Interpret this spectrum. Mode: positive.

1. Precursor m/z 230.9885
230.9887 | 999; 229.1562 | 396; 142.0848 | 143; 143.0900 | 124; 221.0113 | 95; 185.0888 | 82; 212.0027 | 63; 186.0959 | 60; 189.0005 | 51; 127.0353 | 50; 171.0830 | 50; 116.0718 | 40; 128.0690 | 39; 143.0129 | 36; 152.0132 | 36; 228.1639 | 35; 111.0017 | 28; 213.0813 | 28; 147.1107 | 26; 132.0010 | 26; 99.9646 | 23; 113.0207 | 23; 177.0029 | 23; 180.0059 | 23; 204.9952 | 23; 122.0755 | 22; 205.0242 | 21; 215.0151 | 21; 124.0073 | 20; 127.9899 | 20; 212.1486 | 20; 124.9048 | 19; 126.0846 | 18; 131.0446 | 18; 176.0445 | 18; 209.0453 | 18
Unknown. tR 20 s.

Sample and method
Organism: Citrus sinensis
MS platform: maXis 4G
Preparation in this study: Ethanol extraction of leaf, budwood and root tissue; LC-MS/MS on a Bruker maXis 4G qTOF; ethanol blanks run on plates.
Material: Roots
Genotype: rootstock Sour Orange
Health: Survivor
Extract: ethanol
Setting: orchard grove
Strain: Parson Brown scion
Disease rating: 2.5
Study: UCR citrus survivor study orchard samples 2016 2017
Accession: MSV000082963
